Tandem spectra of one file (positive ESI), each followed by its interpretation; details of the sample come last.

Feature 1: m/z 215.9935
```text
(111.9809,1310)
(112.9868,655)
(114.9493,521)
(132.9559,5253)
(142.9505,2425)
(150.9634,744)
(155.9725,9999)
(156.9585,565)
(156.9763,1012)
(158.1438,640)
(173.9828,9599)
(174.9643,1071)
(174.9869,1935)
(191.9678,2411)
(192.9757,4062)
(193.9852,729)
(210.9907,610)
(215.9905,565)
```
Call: Likely inorganic or metal-containing ion. (p = 0.80). Retention time: 0.4 min.

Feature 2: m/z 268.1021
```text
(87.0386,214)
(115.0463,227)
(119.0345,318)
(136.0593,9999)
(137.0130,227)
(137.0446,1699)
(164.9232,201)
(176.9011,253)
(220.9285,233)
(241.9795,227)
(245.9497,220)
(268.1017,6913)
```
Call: Tentatively Adenosine, Nc1ncnc2c1ncn2C1OC(CO)C(O)C1O or a related isomer (C10H13N5O4, [M+H]+). A better scan would help confirm this. (p = 0.61). Retention time: 1.1 min.
Structure candidates for C10H13N5O4 [M+H]+, most likely first: Adenosine, Nc1ncnc2c1ncn2C1OC(CO)C(O)C1O (0.42) | 5-[(6-aminopurin-9-yl)methyl]oxolane-2,3,4-triol, Nc1ncnc2c1ncn2CC1OC(O)C(O)C1O (0.03) | not listed (0.55)
Peaks: 136.0593 C4H10NO4+ (C6H4N4 lost) | 137.0446 C5H5N4O+ (C5H9NO3 lost) | 268.1017 precursor

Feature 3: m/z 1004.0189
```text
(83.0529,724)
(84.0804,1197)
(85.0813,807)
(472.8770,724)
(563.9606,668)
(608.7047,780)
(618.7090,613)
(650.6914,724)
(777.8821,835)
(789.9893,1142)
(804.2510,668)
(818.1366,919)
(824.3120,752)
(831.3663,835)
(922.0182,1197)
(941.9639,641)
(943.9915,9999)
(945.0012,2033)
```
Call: Precursor loses C2H4O2 to 943.9915. Retention time: 2.7 min.

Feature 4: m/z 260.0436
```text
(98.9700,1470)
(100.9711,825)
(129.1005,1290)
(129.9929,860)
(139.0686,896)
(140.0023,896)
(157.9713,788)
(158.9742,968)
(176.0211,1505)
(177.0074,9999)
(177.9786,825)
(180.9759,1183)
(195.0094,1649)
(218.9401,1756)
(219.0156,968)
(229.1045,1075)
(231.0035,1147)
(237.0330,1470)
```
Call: Likely calcium adduct ion: CaC8H14NO6+. A better scan would help confirm this. (p = 0.81). Retention time: 3.0 min.

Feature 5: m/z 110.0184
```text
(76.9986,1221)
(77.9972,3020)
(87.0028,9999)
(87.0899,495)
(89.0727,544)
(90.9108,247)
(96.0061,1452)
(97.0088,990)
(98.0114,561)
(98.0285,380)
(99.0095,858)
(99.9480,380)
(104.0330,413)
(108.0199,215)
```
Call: Likely magnesium adduct ion: MgC2H7O2Na+. (p = 0.81). Retention time: 3.2 min.

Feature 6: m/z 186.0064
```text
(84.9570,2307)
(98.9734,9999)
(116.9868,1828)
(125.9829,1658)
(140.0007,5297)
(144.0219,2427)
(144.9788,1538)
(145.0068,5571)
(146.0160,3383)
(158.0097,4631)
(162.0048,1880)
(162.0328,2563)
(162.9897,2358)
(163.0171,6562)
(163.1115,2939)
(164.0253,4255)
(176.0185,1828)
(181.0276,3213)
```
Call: Precursor loses CH2O2 to 140.0007. Retention time: 4.2 min.

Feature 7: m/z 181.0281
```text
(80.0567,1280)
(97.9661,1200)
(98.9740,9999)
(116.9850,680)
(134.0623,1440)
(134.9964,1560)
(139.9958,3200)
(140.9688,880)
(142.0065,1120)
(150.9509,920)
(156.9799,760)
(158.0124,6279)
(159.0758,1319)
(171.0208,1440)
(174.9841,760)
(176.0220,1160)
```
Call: Likely calcium adduct ion: CaC6H9N2O2+. (p = 0.89). Retention time: 4.4 min.

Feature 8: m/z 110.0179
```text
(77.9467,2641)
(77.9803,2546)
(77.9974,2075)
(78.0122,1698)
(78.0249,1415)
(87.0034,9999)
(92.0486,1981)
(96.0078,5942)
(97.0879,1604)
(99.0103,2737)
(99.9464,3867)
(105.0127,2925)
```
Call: No annotation. Retention time: 4.9 min.

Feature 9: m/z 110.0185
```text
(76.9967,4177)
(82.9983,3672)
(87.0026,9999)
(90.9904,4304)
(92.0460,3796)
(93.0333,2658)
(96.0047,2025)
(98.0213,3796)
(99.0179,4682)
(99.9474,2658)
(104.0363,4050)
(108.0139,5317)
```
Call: Likely magnesium adduct ion: MgC2H7O2Na+. A better scan would help confirm this. (p = 0.79). Retention time: 5.3 min.

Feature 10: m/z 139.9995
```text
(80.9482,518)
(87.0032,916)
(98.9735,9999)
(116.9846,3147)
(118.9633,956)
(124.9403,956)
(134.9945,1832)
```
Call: Likely inorganic or metal-containing ion. (p = 0.80). Retention time: 7.2 min.

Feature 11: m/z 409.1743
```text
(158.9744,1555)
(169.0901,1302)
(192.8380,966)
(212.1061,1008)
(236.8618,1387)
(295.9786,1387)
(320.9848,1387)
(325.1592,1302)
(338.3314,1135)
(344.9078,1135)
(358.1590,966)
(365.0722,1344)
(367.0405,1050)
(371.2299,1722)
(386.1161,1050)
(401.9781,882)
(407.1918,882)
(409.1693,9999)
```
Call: Best ion formula, uncertain: C21H26N2NaO5+. This ion alone may not settle the call. Some main peaks are unassigned, so the spectrum may be mixed. Retention time: 7.4 min.

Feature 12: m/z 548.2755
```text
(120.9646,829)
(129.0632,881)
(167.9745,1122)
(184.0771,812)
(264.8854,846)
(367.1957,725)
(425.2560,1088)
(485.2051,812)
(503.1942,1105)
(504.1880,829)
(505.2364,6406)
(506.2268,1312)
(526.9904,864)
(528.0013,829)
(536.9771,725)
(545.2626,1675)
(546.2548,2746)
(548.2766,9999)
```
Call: Best ion formula, uncertain: C27H44NNaO7P+. This ion alone may not settle the call. Retention time: 8.2 min.

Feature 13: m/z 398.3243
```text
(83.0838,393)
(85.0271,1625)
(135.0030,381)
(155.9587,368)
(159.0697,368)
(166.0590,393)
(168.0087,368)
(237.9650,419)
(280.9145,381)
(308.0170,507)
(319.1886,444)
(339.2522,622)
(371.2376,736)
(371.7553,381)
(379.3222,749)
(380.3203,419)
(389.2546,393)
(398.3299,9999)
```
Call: Precursor loses C3H9N to 339.2522. Retention time: 8.2 min.

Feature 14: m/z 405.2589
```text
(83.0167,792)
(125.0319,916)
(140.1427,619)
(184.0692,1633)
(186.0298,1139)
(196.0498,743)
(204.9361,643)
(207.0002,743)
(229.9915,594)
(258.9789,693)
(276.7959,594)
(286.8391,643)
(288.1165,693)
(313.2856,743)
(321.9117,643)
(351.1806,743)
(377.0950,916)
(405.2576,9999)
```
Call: Not annotated. Retention time: 8.7 min.

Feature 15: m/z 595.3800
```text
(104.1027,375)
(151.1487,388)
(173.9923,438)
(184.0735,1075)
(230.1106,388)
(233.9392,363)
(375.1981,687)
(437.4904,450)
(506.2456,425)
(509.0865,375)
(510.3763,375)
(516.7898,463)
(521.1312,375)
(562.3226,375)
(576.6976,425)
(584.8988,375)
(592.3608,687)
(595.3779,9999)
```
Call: Unassigned. Retention time: 9.2 min.

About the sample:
Source: Mus musculus
MS platform: maXis
Run details: health: autism spectrum disorder model
Study: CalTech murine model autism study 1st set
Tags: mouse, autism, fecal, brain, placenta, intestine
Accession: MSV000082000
